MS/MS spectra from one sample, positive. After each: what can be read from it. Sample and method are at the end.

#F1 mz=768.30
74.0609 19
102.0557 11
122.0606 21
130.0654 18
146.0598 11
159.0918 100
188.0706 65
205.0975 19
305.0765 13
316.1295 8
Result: By mass alone: 102.0557 C4H8NO2+, 74.0609 C3H8NO+. Elutes at 45.1 min.

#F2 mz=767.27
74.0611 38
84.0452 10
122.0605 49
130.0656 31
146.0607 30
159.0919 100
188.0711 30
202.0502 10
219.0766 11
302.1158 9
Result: By mass alone: 84.0452 C4H6NO+, 74.0611 C3H8NO+. Elutes at 45.2 min.

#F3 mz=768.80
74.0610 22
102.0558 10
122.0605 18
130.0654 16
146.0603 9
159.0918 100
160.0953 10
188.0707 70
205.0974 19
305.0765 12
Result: By mass alone: 102.0558 C4H8NO2+, 74.0610 C3H8NO+. Elutes at 45.2 min.

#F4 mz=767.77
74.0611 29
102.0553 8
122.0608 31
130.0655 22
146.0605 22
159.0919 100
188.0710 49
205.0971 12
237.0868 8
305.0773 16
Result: By mass alone: 102.0553 C4H8NO2+, 74.0611 C3H8NO+. Elutes at 45.2 min.

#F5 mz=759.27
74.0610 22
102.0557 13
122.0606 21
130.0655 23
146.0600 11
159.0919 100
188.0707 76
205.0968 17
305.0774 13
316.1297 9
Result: By mass alone: 102.0557 C4H8NO2+, 74.0610 C3H8NO+. Elutes at 45.2 min.

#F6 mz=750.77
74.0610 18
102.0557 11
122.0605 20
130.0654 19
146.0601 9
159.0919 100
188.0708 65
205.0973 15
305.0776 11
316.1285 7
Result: By mass alone: 102.0557 C4H8NO2+, 74.0610 C3H8NO+. Elutes at 45.2 min.

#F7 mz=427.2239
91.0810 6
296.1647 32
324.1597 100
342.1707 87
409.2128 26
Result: Unassigned. Elutes at 45.3 min.

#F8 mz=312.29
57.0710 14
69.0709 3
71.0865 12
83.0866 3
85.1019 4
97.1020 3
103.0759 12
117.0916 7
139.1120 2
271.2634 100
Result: By mass alone: 71.0865 C5H11+, 57.0710 C4H9+. Elutes at 45.3 min.

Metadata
Species: Streptomyces coelicolor
Acquired on: Diones UltiMate 3000
Preparation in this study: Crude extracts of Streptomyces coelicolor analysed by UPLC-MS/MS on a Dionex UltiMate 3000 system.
Project: Streptomyces data August 2019
